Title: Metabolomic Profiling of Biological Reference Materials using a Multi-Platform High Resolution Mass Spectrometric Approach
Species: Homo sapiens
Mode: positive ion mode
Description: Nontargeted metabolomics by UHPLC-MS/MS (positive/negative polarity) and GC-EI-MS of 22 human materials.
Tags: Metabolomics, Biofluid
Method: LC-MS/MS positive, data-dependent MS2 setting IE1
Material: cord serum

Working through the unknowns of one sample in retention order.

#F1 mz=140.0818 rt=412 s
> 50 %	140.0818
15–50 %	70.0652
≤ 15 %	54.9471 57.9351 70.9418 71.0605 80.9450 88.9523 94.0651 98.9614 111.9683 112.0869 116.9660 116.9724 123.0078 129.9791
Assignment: C6H10N3O+; most likely C6H9N3O as [M+H]+. No structure assigned.
Fragment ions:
m/z 70.0652 C4H8N+
m/z 71.0605 C3H7N2+
m/z 112.0869 C5H10N3+
m/z 140.0818 precursor

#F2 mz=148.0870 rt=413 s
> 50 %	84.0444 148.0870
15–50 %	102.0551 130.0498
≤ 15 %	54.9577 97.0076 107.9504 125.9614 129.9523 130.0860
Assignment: No formula scored well. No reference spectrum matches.

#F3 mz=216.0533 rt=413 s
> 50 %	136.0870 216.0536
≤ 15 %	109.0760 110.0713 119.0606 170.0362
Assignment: Formula candidates: C8H11ClN3O2+ (score 0.52, explains 77%). Top candidate: [M+H]+ of C8H10ClN3O2. Assuming C8H11ClN3O2+: fragments: 136.0870 C7H10N3+, 109.0760 C6H9N2+. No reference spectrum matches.

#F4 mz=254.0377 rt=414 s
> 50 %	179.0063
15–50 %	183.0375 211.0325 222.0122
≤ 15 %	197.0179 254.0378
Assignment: Neutral losses: CH4O to 222.0122, HNCO to 211.0325, C2H5NO2 to 179.0063. No formula scored well. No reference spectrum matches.

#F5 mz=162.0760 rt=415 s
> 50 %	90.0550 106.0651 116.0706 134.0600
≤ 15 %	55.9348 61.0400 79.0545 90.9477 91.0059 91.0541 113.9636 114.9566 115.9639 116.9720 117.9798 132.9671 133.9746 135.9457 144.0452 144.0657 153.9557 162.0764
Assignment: The ion is C6H12NO4+.

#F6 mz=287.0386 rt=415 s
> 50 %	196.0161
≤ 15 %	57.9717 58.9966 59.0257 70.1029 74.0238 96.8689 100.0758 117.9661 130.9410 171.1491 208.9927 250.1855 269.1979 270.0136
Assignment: By mass alone: 74.0238 C2H4NO2+. No formula scored well. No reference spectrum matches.

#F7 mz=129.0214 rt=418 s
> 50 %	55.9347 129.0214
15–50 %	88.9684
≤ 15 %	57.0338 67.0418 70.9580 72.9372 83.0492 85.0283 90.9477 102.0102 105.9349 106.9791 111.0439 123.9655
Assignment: Likely inorganic or metal-containing ion.

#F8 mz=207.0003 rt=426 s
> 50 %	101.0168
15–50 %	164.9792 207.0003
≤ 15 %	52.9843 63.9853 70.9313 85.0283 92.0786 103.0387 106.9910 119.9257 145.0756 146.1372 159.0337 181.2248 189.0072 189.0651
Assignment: Formula candidates: C4H7N4O2S2+ (score 0.37, explains 52%). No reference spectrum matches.

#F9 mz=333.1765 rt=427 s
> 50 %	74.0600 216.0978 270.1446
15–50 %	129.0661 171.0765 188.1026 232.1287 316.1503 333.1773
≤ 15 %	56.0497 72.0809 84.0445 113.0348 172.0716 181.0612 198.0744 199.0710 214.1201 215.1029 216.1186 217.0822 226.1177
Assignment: Likely Thr-Asn-Val, CC(C)C(NC(=O)C(CC(N)=O)NC(=O)C(N)C(C)O)C(=O)O or a close isomer (C13H24N4O6, [M+H]+). Likely class: Polypeptides.
Structure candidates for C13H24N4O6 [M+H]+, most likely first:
0.71 Thr-Asn-Val, CC(C)C(NC(=O)C(CC(N)=O)NC(=O)C(N)C(C)O)C(=O)O
0.29 other
Fragment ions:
m/z 56.0497 C3H6N+
m/z 72.0809 C4H10N+
m/z 74.0600 C3H8NO+
m/z 84.0445 C4H6NO+
m/z 113.0348 C4H5N2O2+
m/z 129.0661 C5H9N2O2+
m/z 171.0765 C7H11N2O3+
m/z 172.0716 C6H10N3O3+
m/z 181.0612 C8H9N2O3+
m/z 188.1026 C7H14N3O3+
m/z 199.0710 C8H11N2O4+
m/z 215.1029 C9H15N2O4+
m/z 216.0978 C8H14N3O4+
m/z 217.0822 C8H13N2O5+
m/z 226.1177 C10H16N3O3+
m/z 232.1287 C9H18N3O4+
m/z 270.1446 C12H20N3O4+
m/z 316.1503 C13H22N3O6+
m/z 333.1773 precursor

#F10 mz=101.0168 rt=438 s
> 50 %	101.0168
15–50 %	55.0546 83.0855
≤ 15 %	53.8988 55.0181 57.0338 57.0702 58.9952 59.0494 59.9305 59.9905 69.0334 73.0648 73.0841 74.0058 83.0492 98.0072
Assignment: Tentative composition C3H5N2S+.

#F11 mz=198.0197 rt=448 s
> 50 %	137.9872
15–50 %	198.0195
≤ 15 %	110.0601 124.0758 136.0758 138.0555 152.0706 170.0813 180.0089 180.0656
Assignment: Neutral losses: H2O to 180.0089. No formula scored well. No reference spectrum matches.

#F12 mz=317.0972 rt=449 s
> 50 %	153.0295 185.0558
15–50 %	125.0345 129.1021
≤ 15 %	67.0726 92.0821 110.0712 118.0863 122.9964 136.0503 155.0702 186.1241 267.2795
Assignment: Tentatively COC(=O)Cc1cn(C2OC(CO)C(O)C2O)c(=O)[nH]c1=O (C12H16N2O8, [M+H]+).
Structure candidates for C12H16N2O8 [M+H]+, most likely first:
0.66 COC(=O)Cc1cn(C2OC(CO)C(O)C2O)c(=O)[nH]c1=O
0.34 other
Fragment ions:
m/z 118.0863 C5H12NO2+
m/z 125.0345 C5H5N2O2+
m/z 129.1021 C6H13N2O+
m/z 153.0295 C6H5N2O3+
m/z 155.0702 C8H11O3+
m/z 185.0558 C7H9N2O4+

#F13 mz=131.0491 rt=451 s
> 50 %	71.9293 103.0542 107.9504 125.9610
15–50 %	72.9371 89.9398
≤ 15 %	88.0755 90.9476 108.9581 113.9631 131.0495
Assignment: Tentatively Cinnamic acid, O=C(O)C=Cc1ccccc1 (C9H8O2, [M+H-H2O]+). Much of the strong signal is not assigned to this ion.

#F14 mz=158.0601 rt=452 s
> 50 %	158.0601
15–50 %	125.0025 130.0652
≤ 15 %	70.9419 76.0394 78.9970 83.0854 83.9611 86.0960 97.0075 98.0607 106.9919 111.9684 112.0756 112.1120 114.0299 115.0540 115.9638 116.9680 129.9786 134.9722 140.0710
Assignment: The ion is C10H8NO+. May be an in-source fragment.

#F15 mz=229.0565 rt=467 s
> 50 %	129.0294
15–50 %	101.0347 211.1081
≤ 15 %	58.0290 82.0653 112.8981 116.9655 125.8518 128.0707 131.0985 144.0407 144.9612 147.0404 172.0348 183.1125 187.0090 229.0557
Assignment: C7H9N4O5+; most likely C7H8N4O5 as [M+H]+. No structure assigned.
Fragment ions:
m/z 58.0290 C2H4NO+
m/z 101.0347 C3H5N2O2+
m/z 129.0294 C4H5N2O3+
m/z 147.0404 C4H7N2O4+
m/z 172.0348 C5H6N3O4+
m/z 229.0557 precursor

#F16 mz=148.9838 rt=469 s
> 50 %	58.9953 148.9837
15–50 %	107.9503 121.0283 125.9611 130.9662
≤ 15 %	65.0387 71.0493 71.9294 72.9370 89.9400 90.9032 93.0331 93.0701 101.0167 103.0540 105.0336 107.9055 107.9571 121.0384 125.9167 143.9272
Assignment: No formula scored well. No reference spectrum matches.

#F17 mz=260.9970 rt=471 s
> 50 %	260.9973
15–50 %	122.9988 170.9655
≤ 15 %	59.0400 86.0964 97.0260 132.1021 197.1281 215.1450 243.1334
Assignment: No formula scored well. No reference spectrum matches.

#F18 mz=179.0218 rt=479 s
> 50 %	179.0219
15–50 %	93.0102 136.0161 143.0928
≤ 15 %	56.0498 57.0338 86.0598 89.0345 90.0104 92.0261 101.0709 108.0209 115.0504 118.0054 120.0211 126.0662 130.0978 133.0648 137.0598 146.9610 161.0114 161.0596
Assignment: C5H8ClN2O3+; most likely C5H7ClN2O3 as [M+H]+. No structure assigned.
Fragment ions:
m/z 56.0498 C3H6N+
m/z 57.0338 C3H5O+
m/z 86.0598 C4H8NO+
m/z 89.0345 C2H5N2O2+
m/z 90.0104 C3H5ClN+
m/z 92.0261 C3H7ClN+
m/z 93.0102 C3H6ClO+
m/z 108.0209 C3H7ClNO+
m/z 115.0504 C4H7N2O2+
m/z 118.0054 C4H5ClNO+
m/z 120.0211 C4H7ClNO+
m/z 136.0161 C4H7ClNO2+
m/z 161.0114 C5H6ClN2O2+
m/z 179.0219 precursor

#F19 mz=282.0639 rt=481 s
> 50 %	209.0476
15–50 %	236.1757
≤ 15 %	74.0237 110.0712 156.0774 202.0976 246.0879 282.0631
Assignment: Formula candidates: C12H13ClN3O3+ (score 0.41, explains 81%). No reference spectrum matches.

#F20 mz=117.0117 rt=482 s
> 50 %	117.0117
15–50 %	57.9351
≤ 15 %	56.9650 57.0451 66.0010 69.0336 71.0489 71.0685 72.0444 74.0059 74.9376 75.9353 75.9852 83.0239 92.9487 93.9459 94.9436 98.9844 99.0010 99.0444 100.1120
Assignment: Neutral losses: H2O to 99.0010, HNCO to 74.0059. By mass alone: 83.0239 C3H3N2O+, 69.0336 C4H5O+, 57.0451 C2H5N2+. No formula scored well. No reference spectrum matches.

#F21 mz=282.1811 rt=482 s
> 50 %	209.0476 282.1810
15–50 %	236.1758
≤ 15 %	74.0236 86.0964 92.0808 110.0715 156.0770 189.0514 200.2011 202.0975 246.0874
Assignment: Tentative composition C14H24N3O3+. This ion alone may not settle the call. Much of the strong signal is not assigned to this ion.

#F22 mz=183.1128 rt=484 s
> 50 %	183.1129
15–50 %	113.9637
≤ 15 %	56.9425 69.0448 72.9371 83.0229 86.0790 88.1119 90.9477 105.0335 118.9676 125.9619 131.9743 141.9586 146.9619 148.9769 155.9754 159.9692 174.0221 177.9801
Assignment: Likely inorganic or metal-containing ion.
